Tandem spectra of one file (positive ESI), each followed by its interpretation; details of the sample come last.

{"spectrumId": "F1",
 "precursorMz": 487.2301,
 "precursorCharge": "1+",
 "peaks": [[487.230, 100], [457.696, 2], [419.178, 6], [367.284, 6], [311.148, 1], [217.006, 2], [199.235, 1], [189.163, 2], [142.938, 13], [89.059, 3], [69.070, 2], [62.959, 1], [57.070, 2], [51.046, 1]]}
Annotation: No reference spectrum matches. Formula: undetermined. Low-mass fragments fit 89.059 C4H9O2+, 69.070 C5H9+, 57.070 C4H9+. Commonly read as 89.059 (polyethylene glycol unit), though other structures fit. Eluted at 389 s.

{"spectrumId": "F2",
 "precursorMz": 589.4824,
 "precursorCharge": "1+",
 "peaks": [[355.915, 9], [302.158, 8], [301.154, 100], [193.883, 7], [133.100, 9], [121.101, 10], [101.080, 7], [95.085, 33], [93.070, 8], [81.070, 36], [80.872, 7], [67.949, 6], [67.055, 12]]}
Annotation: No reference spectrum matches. Formula: undetermined. Low-mass fragments fit 133.100 C10H13+, 121.101 C9H13+, 95.085 C7H11+, 93.070 C7H9+, 81.070 C6H9+, 67.055 C5H7+. Eluted at 538 s.

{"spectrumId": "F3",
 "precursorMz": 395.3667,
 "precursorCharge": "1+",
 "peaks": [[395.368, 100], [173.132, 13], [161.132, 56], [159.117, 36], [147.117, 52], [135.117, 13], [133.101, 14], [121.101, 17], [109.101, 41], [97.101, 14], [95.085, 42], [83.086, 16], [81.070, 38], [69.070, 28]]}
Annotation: Likely formula C29H50O2 ([M+H-2H2O]+, ion C29H47+). Eluted at 510 s.
Peak assignments: 69.070: C5H9+; 81.070: C6H9+; 83.086: C6H11+; 95.085: C7H11+; 97.101: C7H13+; 109.101: C8H13+; 121.101: C9H13+; 133.101: C10H13+; 135.117: C10H15+; 147.117: C11H15+; 159.117: C12H15+; 161.132: C12H17+; 173.132: C13H17+; 395.368: precursor

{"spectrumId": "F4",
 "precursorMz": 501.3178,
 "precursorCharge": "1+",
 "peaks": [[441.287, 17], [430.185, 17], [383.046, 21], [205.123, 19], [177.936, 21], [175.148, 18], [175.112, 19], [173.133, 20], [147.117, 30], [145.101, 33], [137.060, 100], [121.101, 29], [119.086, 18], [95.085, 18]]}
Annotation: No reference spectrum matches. Formula: undetermined. Low-mass fragments fit 147.117 C11H15+, 145.101 C11H13+, 137.060 C8H9O2+, 121.101 C9H13+, 119.086 C9H11+, 95.085 C7H11+. Eluted at 311 s.

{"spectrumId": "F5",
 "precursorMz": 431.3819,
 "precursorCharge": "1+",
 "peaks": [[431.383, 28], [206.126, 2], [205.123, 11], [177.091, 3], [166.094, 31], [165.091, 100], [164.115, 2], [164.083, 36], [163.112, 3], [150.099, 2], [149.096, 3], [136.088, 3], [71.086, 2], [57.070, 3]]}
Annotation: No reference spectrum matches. Tentative formulas, best first: C24H51N2O4+, score 0.31. Eluted at 603 s.

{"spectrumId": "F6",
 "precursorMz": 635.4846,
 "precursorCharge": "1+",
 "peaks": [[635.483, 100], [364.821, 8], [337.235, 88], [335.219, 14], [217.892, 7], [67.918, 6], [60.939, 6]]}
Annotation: Ion formula probably C36H68NaO7+. Eluted at 461 s.
Peak assignments: 335.219: C18H32NaO4+; 337.235: C18H34NaO4+; 635.483: precursor

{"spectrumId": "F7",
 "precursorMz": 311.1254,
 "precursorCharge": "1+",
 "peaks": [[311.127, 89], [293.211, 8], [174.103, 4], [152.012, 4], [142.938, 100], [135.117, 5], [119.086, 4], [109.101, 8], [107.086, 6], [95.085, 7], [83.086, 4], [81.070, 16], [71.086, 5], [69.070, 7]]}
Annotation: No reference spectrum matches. Formula: undetermined. Low-mass fragments fit 109.101 C8H13+, 107.086 C8H11+, 95.085 C7H11+, 81.070 C6H9+, 69.070 C5H9+. Eluted at 343 s.

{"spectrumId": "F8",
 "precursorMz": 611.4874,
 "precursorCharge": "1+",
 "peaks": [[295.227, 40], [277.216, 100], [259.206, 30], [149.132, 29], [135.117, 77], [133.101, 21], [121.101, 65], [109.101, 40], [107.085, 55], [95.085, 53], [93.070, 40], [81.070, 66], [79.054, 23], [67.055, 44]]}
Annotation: Ion formula probably C36H67O7+. Eluted at 461 s.
Peak assignments: 67.055: C5H7+; 79.054: C6H7+; 81.070: C6H9+; 93.070: C7H9+; 95.085: C7H11+; 107.085: C8H11+; 109.101: C8H13+; 121.101: C9H13+; 133.101: C10H13+; 135.117: C10H15+; 149.132: C11H17+; 259.206: C18H27O+; 277.216: C18H29O2+; 295.227: C18H31O3+
Possible structures for C36H68O8 [M+H-H2O]+ (probability): CCCCCC=CCC(O)C(O)CCCCCCCC(=O)OC(CCCCCCCC(=O)O)C(O)CCCCCCCCO (in silico): 7%; CCCCCC=CCC(O)C(O)CCCCCCCC(=O)OC(CCCCCCCC(=O)O)C(O)CC(O)CCCCCC (in silico): 6%; not listed: 87%

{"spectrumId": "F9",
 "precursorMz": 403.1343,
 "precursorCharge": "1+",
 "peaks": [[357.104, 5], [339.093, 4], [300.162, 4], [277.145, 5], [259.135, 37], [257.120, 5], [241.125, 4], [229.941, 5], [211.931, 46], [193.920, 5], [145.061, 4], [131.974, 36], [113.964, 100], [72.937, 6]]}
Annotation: Reads as iron adduct ion (FeC16H31N2O4S+). Eluted at 342 s.

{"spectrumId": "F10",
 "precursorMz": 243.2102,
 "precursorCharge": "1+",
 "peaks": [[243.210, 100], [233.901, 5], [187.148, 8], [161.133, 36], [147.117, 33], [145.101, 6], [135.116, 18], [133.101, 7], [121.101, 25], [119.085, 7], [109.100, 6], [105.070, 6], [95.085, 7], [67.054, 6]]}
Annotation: Ion formula probably C18H27+. This spectrum alone may not be enough to confirm it. Eluted at 548 s.
Peak assignments: 67.054: C5H7+; 95.085: C7H11+; 105.070: C8H9+; 109.100: C8H13+; 119.085: C9H11+; 121.101: C9H13+; 133.101: C10H13+; 135.116: C10H15+; 145.101: C11H13+ (loss of C7H14); 147.117: C11H15+ (loss of C7H12); 161.133: C12H17+ (loss of C6H10); 187.148: C14H19+ (loss of C4H8); 243.210: precursor

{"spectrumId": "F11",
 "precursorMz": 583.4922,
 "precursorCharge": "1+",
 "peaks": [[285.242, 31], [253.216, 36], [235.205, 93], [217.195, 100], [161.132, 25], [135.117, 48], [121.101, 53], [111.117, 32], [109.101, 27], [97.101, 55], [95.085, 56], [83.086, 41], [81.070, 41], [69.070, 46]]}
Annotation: Ion formula probably C35H67O6+. This ion alone may not settle the call. Eluted at 534 s.
Peak assignments: 69.070: C5H9+; 81.070: C6H9+; 83.086: C6H11+; 95.085: C7H11+; 97.101: C7H13+; 109.101: C8H13+; 111.117: C8H15+; 121.101: C9H13+; 135.117: C10H15+; 161.132: C12H17+; 217.195: C16H25+; 235.205: C16H27O+; 253.216: C16H29O2+; 285.242: C17H33O3+

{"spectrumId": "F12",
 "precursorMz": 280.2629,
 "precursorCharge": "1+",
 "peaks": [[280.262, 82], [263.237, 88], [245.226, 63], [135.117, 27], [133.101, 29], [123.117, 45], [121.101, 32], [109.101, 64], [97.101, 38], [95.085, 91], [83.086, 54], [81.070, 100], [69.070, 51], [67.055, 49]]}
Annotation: Tentatively the lipid FA 18:2 amide (C18H33NO, [M+H]+). Eluted at 439 s.
Peak assignments: 67.055: C5H7+; 69.070: C5H9+; 81.070: C6H9+; 83.086: C6H11+; 95.085: C7H11+; 97.101: C7H13+; 109.101: C8H13+; 121.101: C9H13+; 123.117: C9H15+; 133.101: C10H13+; 135.117: C10H15+; 245.226: C18H29+ (loss of H2O + NH3); 263.237: C18H31O+ (loss of NH3); 280.262: precursor

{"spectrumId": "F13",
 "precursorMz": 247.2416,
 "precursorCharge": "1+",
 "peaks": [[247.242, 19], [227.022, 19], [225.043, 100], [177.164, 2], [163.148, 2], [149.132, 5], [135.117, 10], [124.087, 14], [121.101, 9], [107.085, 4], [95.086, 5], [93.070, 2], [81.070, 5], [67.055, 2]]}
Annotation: Composition C18H31+; not identified further. Some main peaks are unassigned, so the spectrum may be mixed. Eluted at 555 s.

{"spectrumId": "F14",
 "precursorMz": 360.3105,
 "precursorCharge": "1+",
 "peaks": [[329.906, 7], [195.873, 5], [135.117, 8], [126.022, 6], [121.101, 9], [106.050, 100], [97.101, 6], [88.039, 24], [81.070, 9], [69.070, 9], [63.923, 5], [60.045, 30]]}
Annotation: Ion formula probably C20H42NO4+. This scan alone may not settle the call. Eluted at 374 s.
Peak assignments: 60.045: C2H6NO+; 69.070: C5H9+; 81.070: C6H9+; 88.039: C3H6NO2+; 97.101: C7H13+; 106.050: C3H8NO3+; 121.101: C9H13+; 135.117: C10H15+

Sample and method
Species: Mus musculus
MS platform: Q Exactive
Study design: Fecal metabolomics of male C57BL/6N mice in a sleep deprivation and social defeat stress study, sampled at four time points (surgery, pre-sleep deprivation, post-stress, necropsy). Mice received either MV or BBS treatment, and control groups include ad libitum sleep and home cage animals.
Strain: C57BL/6N
Method: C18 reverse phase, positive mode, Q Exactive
Latitude and longitude as deposited: 42.06 N, 87.67 W
Sleep: ad libitum
Time: pre sleep deprivation
Treatment: BBS (control)
Extract: methanol-water (1:1)
Material: stool
Data set: ONR Primary - Stool
Tags: sleep, GNPS, ONR, Stool, Metabolomics
